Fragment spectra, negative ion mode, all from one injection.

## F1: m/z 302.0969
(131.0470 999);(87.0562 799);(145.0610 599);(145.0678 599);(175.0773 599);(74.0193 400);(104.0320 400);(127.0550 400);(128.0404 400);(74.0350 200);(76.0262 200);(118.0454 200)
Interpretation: By mass alone: 145.0610 C5H9N2O3-, 127.0550 C10H7-, 87.0562 C3H7N2O-. Elutes at 367 s.

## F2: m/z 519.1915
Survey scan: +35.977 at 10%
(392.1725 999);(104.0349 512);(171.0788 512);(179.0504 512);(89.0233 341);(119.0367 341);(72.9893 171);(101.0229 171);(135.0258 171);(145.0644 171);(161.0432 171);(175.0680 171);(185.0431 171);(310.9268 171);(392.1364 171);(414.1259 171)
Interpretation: By mass alone: 104.0349 C3H6NO3-, 89.0233 C3H5O3-. Often a marker: 89.0233 (lactate); isomers are possible. Elutes at 368 s.

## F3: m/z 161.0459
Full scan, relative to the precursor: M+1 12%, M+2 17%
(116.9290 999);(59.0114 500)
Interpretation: Tentative composition C6H9O5-. A better scan would help confirm this. Much of the strong signal is not assigned to this ion. Elutes at 368 s.

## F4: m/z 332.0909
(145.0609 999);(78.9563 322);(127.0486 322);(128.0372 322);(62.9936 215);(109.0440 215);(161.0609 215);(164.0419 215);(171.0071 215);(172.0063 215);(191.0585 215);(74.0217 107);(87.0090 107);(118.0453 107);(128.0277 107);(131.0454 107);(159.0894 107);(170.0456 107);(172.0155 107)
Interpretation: By mass alone: 145.0609 C5H9N2O3-, 87.0090 C3H3O3-. Elutes at 364 s.

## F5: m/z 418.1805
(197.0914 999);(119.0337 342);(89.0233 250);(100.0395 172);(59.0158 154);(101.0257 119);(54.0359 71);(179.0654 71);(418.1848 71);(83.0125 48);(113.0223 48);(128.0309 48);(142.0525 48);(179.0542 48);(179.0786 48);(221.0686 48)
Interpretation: Ion C17H28N3O9-, likely [M-H]- of C17H29N3O9; structure open. Elutes at 367 s.
Annotated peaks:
  m/z 54.0359 C3H4N-
  m/z 89.0233 C3H5O3-
  m/z 100.0395 C4H6NO2-
  m/z 197.0914 C9H13N2O3-
  m/z 418.1848 precursor
Candidates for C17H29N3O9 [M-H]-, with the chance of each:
  CC(=O)NC1C(OC(C)C(N)C(=O)N2CCCC2C(=O)O)OC(CO)C(O)C1O (in silico) 0.11
  CC(=O)NC1C(OC(C)C(NC(=O)C2CCCN2)C(=O)O)OC(CO)C(O)C1O (in silico) 0.07
  none of these 0.82

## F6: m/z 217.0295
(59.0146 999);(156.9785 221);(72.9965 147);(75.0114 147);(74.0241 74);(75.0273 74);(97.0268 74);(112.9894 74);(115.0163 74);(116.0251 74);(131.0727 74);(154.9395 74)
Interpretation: By mass alone: 74.0241 C2H4NO2-, 59.0146 C2H3O2-. Tentative formulas, best first: C7H9N2O4S- 0.12. Elutes at 364 s.

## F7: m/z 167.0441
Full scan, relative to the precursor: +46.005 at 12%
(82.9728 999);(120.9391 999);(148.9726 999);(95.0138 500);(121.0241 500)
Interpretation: Tentative composition C5H8N2NaO3-. This ion alone may not settle the call. Much of the strong signal is not assigned to this ion. Elutes at 364 s.

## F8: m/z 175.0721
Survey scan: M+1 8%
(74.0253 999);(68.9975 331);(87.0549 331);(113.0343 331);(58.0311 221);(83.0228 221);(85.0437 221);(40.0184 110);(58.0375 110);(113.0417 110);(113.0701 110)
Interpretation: Composition C6H11N2O4-; not identified further. A better scan would help confirm this. Elutes at 366 s.

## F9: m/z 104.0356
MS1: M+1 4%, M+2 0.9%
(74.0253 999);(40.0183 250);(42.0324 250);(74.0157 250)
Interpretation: Tentatively SERINE, NC(CO)C(=O)O or a related isomer (C3H7NO3, [M-H]-). Class: Carboxylic acids and derivatives. Elutes at 366 s.
Annotated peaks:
  m/z 40.0183 C2H2N- loss of CH2O2 + H2O
  m/z 74.0253 C2H4NO2- loss of CH2O
Candidates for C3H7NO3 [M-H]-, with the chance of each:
  SERINE, NC(CO)C(=O)O 0.47
  none of these 0.53

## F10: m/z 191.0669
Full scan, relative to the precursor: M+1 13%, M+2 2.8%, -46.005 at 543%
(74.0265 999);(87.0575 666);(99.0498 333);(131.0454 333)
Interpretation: Tentative composition C6H11N2O5-. Much of the strong signal is not assigned to this ion. Elutes at 365 s.

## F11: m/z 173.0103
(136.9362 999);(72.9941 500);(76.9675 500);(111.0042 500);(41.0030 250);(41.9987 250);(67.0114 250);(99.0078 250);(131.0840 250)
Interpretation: By mass alone: 72.9941 C2HO3-, 41.0030 C2HO-. The spectrum may be mixed. Elutes at 364 s.

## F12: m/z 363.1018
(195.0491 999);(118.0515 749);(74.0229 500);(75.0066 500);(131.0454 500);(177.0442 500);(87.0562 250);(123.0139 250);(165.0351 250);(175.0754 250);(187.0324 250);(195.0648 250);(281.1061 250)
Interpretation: By mass alone: 118.0515 C4H8NO3-, 87.0562 C3H7N2O-. Elutes at 365 s.

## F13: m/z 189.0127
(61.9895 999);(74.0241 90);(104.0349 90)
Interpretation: No confident match or formula. Elutes at 367 s.

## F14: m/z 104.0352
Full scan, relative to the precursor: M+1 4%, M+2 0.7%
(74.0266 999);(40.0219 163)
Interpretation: Ion C3H6NO3-, likely [M-H]- of C3H7NO3; structure open. Elutes at 369 s.

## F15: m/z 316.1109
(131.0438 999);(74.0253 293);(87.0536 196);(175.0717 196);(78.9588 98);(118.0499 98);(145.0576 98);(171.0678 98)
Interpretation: By mass alone: 118.0499 C4H8NO3-, 74.0253 C2H4NO2-. Often a marker: 74.0253 (glycinate); isomers are possible. Elutes at 366 s.

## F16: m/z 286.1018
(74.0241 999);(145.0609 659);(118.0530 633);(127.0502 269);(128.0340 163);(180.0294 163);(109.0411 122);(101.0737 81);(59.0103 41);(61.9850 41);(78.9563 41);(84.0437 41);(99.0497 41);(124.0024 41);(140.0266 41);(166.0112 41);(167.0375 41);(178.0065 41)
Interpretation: By mass alone: 145.0609 C5H9N2O3-, 74.0241 C2H4NO2-. Often a marker: 74.0241 (glycinate); isomers are possible. Elutes at 364 s.

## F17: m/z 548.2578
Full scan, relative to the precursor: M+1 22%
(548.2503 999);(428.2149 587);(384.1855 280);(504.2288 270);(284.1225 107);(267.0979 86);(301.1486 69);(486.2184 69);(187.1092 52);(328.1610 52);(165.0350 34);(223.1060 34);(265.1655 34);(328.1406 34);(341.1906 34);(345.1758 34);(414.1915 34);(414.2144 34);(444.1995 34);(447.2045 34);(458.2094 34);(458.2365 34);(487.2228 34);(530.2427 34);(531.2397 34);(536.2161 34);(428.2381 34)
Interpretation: Unassigned. Elutes at 364 s.

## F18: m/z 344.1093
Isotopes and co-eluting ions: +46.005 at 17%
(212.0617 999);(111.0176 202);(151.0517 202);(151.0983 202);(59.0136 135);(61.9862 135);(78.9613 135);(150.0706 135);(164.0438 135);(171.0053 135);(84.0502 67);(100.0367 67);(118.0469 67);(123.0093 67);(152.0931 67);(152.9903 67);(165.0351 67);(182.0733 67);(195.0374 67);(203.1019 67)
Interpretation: Tentative composition C13H18N3O8-. Much of the strong signal is not assigned to this ion. Elutes at 369 s.

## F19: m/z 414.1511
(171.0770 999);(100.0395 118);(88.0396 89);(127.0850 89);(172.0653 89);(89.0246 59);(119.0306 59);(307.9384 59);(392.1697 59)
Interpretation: Ion C15H25N3NaO9-, likely [M+Na-2H]- of C15H27N3O9; structure open. This ion alone may not settle the call. The spectrum may be mixed. Elutes at 366 s.
Annotated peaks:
  m/z 88.0396 C3H6NO2-
  m/z 89.0246 C3H5O3-
  m/z 100.0395 C4H6NO2-
  m/z 127.0850 C4H12N2NaO-
  m/z 171.0770 C7H11N2O3-

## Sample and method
Species: Homo sapiens
Mass spectrometer: ABI Sciex 6600 TripleTOF
Strain: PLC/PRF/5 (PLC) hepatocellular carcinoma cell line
Genotype: circLARP2 knockout
Material: Cultured cells
This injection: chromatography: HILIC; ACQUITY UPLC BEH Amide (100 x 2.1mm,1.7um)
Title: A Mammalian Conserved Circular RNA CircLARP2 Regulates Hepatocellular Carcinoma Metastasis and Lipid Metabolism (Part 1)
